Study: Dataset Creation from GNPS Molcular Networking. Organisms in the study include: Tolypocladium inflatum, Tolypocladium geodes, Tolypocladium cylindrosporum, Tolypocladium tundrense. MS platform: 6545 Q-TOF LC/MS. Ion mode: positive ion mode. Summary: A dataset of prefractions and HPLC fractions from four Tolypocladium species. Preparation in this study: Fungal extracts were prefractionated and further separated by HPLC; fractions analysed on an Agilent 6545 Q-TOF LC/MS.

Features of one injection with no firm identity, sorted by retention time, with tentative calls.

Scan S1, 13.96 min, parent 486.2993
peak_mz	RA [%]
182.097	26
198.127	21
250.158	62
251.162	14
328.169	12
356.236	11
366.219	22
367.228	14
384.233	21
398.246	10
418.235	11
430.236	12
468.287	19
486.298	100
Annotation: Mass differences fit H2O to 468.287, C4H8 to 430.236, C5H8 to 418.235. Formula candidates: C32H40NO3+ (score 0.76, explains 85%); C24H44N3O5S+ (score 0.09, explains 89%).

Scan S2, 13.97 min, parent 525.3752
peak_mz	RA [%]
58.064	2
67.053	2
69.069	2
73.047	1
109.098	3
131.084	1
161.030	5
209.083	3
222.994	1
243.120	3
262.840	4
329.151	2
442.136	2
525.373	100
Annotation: Fragments with one fitting formula: 69.069 C5H9+, 58.064 C3H8N+.

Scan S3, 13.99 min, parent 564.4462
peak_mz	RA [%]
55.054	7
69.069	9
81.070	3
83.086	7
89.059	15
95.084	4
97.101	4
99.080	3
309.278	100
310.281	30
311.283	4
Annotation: [M+NH4]+ of C30H58O8; a weak lead is CCCCCCCCC=CCCCCCCCC(=O)OCCOCCOCCOCCOCCOCCO or something close to it. Likely class: Fatty Acyls.
Ranked candidates for C30H58O8 [M+NH4]+: 0.66 CCCCCCCCC=CCCCCCCCC(=O)OCCOCCOCCOCCOCCOCCO; 0.34 not listed

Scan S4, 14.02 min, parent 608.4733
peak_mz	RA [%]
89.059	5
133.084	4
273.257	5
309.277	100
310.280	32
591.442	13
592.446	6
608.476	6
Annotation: Likely formula C32H62O9 ([M+NH4]+, ion C32H66NO9+). Likely class: Fatty Acyls. A better scan would help confirm this.
Ranked candidates for C32H62O9 [M+NH4]+: 0.13 CCCCCCCCC=CCCCCCCCC(=O)OCCOCCOCCOCCOCCOCCOCCO (in silico); 0.87 not listed

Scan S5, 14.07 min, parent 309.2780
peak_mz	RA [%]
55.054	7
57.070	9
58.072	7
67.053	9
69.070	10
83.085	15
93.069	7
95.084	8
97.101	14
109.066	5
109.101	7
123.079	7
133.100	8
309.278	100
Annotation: Fragments with one fitting formula: 97.101 C7H13+, 83.085 C6H11+, 69.070 C5H9+.

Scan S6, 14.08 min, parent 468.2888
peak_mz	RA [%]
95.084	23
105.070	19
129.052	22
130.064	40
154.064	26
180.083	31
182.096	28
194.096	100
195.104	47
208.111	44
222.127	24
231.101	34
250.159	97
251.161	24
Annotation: Fragments with one fitting formula: 105.070 C8H9+.

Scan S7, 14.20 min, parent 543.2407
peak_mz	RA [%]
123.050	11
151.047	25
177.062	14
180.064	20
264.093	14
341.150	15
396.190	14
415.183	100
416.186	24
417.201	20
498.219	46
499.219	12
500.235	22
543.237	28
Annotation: Mass differences fit HNCO to 500.235, CH3NO to 498.219.

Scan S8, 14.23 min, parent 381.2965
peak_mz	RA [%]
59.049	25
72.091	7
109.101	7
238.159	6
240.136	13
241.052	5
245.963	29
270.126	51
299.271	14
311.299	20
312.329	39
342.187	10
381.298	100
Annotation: Ion formula probably C21H42NaO4+. A better scan would help confirm this. Some main peaks are unassigned, so the spectrum may be mixed.
